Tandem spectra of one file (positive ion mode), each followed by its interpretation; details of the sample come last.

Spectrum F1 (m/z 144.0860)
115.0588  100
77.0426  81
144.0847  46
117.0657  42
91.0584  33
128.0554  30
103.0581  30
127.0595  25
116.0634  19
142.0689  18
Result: Tentative composition C7H14NS+. This scan alone may not settle the call. Retention time: 50 s.

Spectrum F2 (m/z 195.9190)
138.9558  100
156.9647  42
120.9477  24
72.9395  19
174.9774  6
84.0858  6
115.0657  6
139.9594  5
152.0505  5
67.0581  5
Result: Likely inorganic or metal-containing ion. (p = 0.80). Retention time: 289 s.

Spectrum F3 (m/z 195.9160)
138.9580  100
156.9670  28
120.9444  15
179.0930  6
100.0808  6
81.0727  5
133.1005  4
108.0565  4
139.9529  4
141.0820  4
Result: Likely inorganic or metal-containing ion. (p = 0.80). Retention time: 269 s.

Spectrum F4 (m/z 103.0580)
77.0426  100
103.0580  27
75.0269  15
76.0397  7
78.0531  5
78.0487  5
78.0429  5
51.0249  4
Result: Ion C5H11S+, likely [M+H]+ of C5H10S; structure open. (p = 0.79). Retention time: 48 s.
Peaks:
- 103.0580 C5H11S+ precursor
- 77.0426 C3H9S+
- 75.0269 C3H7S+
Structure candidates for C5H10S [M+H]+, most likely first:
- Cyclopentanethiol, SC1CCCC1 0.22
- C#CS(C)(C)C 0.03
- not listed 0.75

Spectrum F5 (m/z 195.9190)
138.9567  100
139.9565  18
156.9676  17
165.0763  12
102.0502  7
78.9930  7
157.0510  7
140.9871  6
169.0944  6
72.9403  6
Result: Likely inorganic or metal-containing ion. (p = 0.80). Retention time: 311 s.

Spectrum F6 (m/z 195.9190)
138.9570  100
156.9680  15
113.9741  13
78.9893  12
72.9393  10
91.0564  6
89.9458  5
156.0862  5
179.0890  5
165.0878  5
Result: Likely inorganic or metal-containing ion. (p = 0.80). Retention time: 274 s.

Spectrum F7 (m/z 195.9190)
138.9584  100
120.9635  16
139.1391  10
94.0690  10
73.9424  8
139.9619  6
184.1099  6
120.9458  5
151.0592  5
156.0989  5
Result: Likely inorganic or metal-containing ion. This scan alone may not settle the call. (p = 0.78). Retention time: 240 s.

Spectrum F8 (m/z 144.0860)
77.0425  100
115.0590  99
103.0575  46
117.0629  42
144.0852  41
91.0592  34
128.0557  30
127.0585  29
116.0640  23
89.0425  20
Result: Tentative composition C7H14NS+. This scan alone may not settle the call. Retention time: 54 s.

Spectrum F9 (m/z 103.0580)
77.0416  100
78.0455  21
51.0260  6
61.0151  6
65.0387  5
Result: Tentative composition C5H11S+. (p = 0.83). Retention time: 47 s.
Peaks:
- 77.0416 C3H9S+
Structure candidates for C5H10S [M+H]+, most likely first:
- 1,2-dimethylcyclopropane-1-thiol, CC1CC1(C)S 0.28
- Cyclopentanethiol, SC1CCCC1 0.11
- not listed 0.61

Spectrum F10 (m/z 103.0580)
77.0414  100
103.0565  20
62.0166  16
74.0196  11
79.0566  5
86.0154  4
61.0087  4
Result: Ion C5H11S+, likely [M+H]+ of C5H10S; structure open. (p = 0.88). Retention time: 49 s.
Peaks:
- 103.0565 C5H11S+ precursor
- 77.0414 C3H9S+
Structure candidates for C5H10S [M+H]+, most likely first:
- Cyclopentanethiol, SC1CCCC1 0.44
- Prenylthiol, CC(C)=CCS 0.07
- 2,3-dimethylthietane, CC1CSC1C 0.07
- not listed 0.42

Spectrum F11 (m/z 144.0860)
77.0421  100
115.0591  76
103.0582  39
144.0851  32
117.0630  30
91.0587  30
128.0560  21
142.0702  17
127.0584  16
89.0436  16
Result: Tentative composition C7H14NS+. This scan alone may not settle the call. Retention time: 47 s.

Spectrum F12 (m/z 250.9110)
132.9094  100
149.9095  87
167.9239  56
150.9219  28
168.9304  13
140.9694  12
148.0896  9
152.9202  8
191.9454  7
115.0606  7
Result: Likely inorganic or metal-containing ion. (p = 0.80). Retention time: 31 s.

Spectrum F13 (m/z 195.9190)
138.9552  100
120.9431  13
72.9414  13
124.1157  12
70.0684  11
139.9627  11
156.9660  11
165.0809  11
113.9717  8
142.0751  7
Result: Likely inorganic or metal-containing ion. This scan alone may not settle the call. (p = 0.78). Retention time: 292 s.

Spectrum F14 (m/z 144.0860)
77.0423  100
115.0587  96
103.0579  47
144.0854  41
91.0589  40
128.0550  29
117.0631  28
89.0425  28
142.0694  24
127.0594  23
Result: Tentative composition C7H14NS+. This scan alone may not settle the call. Retention time: 54 s.

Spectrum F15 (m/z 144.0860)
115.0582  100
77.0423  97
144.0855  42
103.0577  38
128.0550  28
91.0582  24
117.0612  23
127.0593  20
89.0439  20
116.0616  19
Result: Tentative composition C7H14NS+. This scan alone may not settle the call. (p = 0.70). Retention time: 48 s.
Peaks:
- 144.0855 C7H14NS+ precursor
- 115.0582 C6H11S+
- 103.0577 C5H11S+
- 91.0582 C4H11S+
- 77.0423 C3H9S+

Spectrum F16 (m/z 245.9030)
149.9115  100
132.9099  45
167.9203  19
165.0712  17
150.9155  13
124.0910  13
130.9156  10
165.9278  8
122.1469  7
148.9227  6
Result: Likely inorganic or metal-containing ion. (p = 0.80). Retention time: 33 s.

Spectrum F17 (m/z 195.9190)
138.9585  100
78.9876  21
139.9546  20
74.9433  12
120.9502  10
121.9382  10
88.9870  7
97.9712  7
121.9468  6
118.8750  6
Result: Likely inorganic or metal-containing ion. (p = 0.65). Retention time: 30 s.

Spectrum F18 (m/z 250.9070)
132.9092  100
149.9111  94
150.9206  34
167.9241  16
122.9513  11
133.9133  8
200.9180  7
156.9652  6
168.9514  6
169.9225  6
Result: Likely inorganic or metal-containing ion. (p = 0.80). Retention time: 31 s.

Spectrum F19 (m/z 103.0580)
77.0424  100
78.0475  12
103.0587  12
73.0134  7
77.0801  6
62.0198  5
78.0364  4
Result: Ion C5H11S+, likely [M+H]+ of C5H10S; structure open. (p = 0.77). Retention time: 44 s.
Peaks:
- 103.0587 C5H11S+ precursor
- 77.0424 C3H9S+
Structure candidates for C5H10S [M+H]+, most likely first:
- Cyclopentanethiol, SC1CCCC1 0.33
- C=C(C)S(=C)C 0.07
- Prenylthiol, CC(C)=CCS 0.06
- not listed 0.54

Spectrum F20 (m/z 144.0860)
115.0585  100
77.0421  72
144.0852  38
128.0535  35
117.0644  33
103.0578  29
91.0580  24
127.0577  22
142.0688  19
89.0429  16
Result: Tentative composition C7H14NS+. This scan alone may not settle the call. (p = 0.54). Retention time: 60 s.
Peaks:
- 144.0852 C7H14NS+ precursor
- 128.0535 C6H10NS+
- 127.0577 C7H11S+
- 115.0585 C6H11S+
- 103.0578 C5H11S+
- 91.0580 C4H11S+
- 89.0429 C4H9S+
- 77.0421 C3H9S+

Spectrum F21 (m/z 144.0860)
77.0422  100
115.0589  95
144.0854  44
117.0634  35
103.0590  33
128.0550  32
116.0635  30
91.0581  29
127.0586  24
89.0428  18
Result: Tentative composition C7H14NS+. This scan alone may not settle the call. Retention time: 48 s.

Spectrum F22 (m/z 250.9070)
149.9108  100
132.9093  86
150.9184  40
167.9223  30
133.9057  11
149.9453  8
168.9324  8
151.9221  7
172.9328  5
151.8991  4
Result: Likely inorganic or metal-containing ion. (p = 0.80). Retention time: 32 s.

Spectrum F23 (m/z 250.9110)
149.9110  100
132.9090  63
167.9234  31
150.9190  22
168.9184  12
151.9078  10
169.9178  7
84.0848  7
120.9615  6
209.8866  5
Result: Likely inorganic or metal-containing ion. (p = 0.80). Retention time: 34 s.

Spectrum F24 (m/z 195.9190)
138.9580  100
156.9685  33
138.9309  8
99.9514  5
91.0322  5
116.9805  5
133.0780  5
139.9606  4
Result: Likely inorganic or metal-containing ion. (p = 0.80). Retention time: 32 s.

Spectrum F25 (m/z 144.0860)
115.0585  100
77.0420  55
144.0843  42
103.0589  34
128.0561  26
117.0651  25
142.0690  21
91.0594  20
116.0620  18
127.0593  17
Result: Tentative composition C7H14NS+. This scan alone may not settle the call. Retention time: 58 s.

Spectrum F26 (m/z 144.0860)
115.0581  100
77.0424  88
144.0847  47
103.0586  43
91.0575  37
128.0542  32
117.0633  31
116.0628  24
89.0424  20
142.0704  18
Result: Tentative composition C7H14NS+. This scan alone may not settle the call. (p = 0.72). Retention time: 53 s.
Peaks:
- 144.0847 C7H14NS+ precursor
- 115.0581 C6H11S+
- 91.0575 C4H11S+
- 89.0424 C4H9S+
- 77.0424 C3H9S+

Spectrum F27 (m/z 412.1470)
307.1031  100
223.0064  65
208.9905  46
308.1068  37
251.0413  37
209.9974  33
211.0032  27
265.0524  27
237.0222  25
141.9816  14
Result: Likely iron adduct ion: FeC15H34NO6S+. (p = 0.64). Retention time: 312 s.

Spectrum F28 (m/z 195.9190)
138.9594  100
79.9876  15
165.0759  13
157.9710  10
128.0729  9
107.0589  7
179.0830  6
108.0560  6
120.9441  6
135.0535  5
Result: Likely inorganic or metal-containing ion. This scan alone may not settle the call. (p = 0.64). Retention time: 309 s.

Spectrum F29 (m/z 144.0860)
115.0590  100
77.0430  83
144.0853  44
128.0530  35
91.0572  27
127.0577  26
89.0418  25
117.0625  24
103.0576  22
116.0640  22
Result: Tentative composition C7H14NS+. This scan alone may not settle the call. Retention time: 55 s.

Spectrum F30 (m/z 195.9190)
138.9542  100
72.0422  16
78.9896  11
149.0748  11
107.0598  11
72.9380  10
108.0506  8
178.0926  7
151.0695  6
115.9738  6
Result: Likely inorganic or metal-containing ion. This scan alone may not settle the call. (p = 0.78). Retention time: 242 s.

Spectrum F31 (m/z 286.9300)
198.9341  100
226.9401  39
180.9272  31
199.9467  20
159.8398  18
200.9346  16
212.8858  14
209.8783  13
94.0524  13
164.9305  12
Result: Likely inorganic or metal-containing ion. (p = 0.65). Retention time: 30 s.

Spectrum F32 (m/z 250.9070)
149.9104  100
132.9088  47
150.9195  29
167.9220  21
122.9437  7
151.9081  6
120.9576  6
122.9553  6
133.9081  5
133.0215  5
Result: Likely inorganic or metal-containing ion. (p = 0.80). Retention time: 33 s.

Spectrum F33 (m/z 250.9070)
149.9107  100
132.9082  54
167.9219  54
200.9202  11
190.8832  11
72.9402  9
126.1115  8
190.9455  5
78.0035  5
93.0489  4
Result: Likely inorganic or metal-containing ion. (p = 0.80). Retention time: 33 s.

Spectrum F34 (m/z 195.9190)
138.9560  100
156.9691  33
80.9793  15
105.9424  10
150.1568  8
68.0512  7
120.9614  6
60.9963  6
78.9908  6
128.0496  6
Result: Likely inorganic or metal-containing ion. (p = 0.80). Retention time: 245 s.
